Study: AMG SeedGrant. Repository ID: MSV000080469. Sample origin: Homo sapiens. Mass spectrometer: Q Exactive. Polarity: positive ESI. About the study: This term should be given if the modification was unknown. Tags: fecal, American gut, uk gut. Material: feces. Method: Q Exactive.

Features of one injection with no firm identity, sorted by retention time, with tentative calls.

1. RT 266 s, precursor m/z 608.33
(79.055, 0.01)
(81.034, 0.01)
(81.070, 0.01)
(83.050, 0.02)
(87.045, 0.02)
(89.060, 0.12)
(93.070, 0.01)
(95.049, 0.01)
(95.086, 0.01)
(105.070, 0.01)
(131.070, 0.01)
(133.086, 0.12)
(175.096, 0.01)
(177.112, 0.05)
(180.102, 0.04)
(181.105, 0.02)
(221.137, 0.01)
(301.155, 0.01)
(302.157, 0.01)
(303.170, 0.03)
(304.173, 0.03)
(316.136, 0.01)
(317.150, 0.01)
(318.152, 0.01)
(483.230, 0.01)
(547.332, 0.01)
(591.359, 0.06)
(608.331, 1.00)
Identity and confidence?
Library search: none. Formula: undetermined. Small ions: 105.070 C8H9+, 95.086 C7H11+, 95.049 C6H7O+, 93.070 C7H9+, 89.060 C4H9O2+, 87.045 C4H7O2+, 83.050 C5H7O+, 81.070 C6H9+, 81.034 C5H5O+, 79.055 C6H7+. Often a marker: 89.060 (polyethylene glycol unit); isomers are possible.

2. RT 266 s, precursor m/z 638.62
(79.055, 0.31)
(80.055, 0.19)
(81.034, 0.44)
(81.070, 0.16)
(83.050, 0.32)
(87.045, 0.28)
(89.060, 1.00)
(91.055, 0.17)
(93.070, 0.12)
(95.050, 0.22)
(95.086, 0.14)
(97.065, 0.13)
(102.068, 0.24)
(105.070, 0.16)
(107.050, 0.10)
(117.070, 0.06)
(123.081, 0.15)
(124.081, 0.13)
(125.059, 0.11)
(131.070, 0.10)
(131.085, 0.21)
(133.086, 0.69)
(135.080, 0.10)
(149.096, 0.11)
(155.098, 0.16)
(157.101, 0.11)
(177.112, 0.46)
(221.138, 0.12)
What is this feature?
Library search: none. Formula: undetermined. Small ions: 157.101 C12H13+, 149.096 C10H13O+, 131.085 C10H11+, 131.070 C6H11O3+, 123.081 C8H11O+, 117.070 C9H9+, 107.050 C7H7O+, 105.070 C8H9+, 97.065 C6H9O+, 95.086 C7H11+, 95.050 C6H7O+, 93.070 C7H9+, 91.055 C7H7+, 89.060 C4H9O2+, 87.045 C4H7O2+, 83.050 C5H7O+, 81.070 C6H9+, 81.034 C5H5O+, 79.055 C6H7+. Often a marker: 91.055 (benzyl or tropylium), 89.060 (polyethylene glycol unit); isomers are possible.

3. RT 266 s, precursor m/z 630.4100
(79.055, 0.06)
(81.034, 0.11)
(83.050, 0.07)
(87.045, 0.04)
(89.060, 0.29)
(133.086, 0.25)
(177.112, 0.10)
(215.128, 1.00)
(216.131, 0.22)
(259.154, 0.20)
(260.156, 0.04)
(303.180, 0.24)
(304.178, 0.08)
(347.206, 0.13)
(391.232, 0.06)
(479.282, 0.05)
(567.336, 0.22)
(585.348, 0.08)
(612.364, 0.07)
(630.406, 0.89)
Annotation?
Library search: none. Formula: undetermined. Small ions: 89.060 C4H9O2+, 83.050 C5H7O+, 81.034 C5H5O+, 79.055 C6H7+. Often a marker: 89.060 (polyethylene glycol unit); isomers are possible.

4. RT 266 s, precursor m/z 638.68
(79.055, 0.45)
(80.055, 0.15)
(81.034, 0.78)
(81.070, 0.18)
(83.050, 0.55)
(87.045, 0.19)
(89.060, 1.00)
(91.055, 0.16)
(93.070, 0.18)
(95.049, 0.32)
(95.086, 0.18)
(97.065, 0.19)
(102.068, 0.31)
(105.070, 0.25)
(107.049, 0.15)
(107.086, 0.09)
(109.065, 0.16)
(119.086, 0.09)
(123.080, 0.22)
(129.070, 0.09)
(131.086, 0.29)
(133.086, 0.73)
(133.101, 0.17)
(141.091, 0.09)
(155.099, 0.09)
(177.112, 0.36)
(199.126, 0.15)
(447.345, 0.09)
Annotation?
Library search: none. Formula: undetermined. Small ions: 141.091 C8H13O2+, 131.086 C10H11+, 129.070 C10H9+, 123.080 C8H11O+, 119.086 C9H11+, 109.065 C7H9O+, 107.086 C8H11+, 107.049 C7H7O+, 105.070 C8H9+, 97.065 C6H9O+, 95.086 C7H11+, 95.049 C6H7O+, 93.070 C7H9+, 91.055 C7H7+, 89.060 C4H9O2+, 87.045 C4H7O2+, 83.050 C5H7O+, 81.070 C6H9+, 81.034 C5H5O+, 79.055 C6H7+. Often a marker: 91.055 (benzyl or tropylium), 89.060 (polyethylene glycol unit); isomers are possible.

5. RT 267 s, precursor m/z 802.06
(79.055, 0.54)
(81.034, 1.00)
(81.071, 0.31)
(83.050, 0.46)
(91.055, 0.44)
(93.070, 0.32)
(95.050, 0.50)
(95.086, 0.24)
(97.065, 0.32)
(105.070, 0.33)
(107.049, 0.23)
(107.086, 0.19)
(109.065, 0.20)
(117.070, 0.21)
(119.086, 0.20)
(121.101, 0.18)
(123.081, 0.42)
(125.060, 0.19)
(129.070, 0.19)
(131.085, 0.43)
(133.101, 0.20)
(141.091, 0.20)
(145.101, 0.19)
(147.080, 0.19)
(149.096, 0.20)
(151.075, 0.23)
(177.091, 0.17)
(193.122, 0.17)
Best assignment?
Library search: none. Formula: undetermined. Small ions: 149.096 C10H13O+, 145.101 C11H13+, 141.091 C8H13O2+, 131.085 C10H11+, 129.070 C10H9+, 125.060 C7H9O2+, 123.081 C8H11O+, 121.101 C9H13+, 119.086 C9H11+, 117.070 C9H9+, 109.065 C7H9O+, 107.086 C8H11+, 107.049 C7H7O+, 105.070 C8H9+, 97.065 C6H9O+, 95.086 C7H11+, 95.050 C6H7O+, 93.070 C7H9+, 91.055 C7H7+, 83.050 C5H7O+, 81.071 C6H9+, 81.034 C5H5O+, 79.055 C6H7+. Often a marker: 91.055 (benzyl or tropylium); isomers are possible.

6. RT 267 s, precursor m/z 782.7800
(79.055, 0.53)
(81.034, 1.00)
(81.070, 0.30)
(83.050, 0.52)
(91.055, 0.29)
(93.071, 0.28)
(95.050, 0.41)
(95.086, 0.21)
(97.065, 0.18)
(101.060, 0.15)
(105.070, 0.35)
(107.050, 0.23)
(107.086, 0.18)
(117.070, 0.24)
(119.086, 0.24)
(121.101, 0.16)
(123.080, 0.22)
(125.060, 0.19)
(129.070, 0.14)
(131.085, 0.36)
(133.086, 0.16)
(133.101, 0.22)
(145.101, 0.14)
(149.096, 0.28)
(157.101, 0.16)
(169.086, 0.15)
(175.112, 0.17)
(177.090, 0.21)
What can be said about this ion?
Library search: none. Formula: undetermined. Small ions: 157.101 C12H13+, 145.101 C11H13+, 131.085 C10H11+, 129.070 C10H9+, 125.060 C7H9O2+, 123.080 C8H11O+, 121.101 C9H13+, 119.086 C9H11+, 117.070 C9H9+, 107.086 C8H11+, 107.050 C7H7O+, 105.070 C8H9+, 101.060 C5H9O2+, 97.065 C6H9O+, 95.086 C7H11+, 95.050 C6H7O+, 93.071 C7H9+, 91.055 C7H7+, 83.050 C5H7O+, 81.070 C6H9+, 81.034 C5H5O+, 79.055 C6H7+. Often a marker: 91.055 (benzyl or tropylium); isomers are possible.

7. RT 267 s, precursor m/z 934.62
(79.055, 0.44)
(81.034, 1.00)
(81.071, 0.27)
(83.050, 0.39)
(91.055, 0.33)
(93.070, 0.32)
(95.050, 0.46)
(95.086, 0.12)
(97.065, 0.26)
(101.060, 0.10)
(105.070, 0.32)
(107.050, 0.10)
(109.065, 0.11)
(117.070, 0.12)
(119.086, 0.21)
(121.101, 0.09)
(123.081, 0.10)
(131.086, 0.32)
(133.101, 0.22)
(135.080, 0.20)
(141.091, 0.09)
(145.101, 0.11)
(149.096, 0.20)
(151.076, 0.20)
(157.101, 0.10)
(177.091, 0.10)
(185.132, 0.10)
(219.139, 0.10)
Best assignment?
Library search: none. Formula: undetermined. Small ions: 157.101 C12H13+, 149.096 C10H13O+, 145.101 C11H13+, 141.091 C8H13O2+, 135.080 C9H11O+, 131.086 C10H11+, 123.081 C8H11O+, 121.101 C9H13+, 119.086 C9H11+, 117.070 C9H9+, 109.065 C7H9O+, 107.050 C7H7O+, 105.070 C8H9+, 97.065 C6H9O+, 95.086 C7H11+, 95.050 C6H7O+, 93.070 C7H9+, 91.055 C7H7+, 83.050 C5H7O+, 81.071 C6H9+, 81.034 C5H5O+, 79.055 C6H7+. Often a marker: 91.055 (benzyl or tropylium); isomers are possible.

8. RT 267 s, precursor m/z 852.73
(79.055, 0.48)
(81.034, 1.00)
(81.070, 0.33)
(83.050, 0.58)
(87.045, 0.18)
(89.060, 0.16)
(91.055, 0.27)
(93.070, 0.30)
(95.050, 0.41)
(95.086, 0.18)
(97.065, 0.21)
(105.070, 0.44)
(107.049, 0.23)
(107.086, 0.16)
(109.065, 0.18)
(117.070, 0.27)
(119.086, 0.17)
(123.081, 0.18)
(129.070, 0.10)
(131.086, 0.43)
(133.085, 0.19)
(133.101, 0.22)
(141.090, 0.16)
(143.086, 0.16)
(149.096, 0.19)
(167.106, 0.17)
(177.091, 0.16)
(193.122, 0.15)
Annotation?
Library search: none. Formula: undetermined. Small ions: 149.096 C10H13O+, 143.086 C11H11+, 131.086 C10H11+, 129.070 C10H9+, 123.081 C8H11O+, 119.086 C9H11+, 117.070 C9H9+, 109.065 C7H9O+, 107.086 C8H11+, 107.049 C7H7O+, 105.070 C8H9+, 97.065 C6H9O+, 95.086 C7H11+, 95.050 C6H7O+, 93.070 C7H9+, 91.055 C7H7+, 89.060 C4H9O2+, 87.045 C4H7O2+, 83.050 C5H7O+, 81.070 C6H9+, 81.034 C5H5O+, 79.055 C6H7+. Often a marker: 91.055 (benzyl or tropylium), 89.060 (polyethylene glycol unit); isomers are possible.
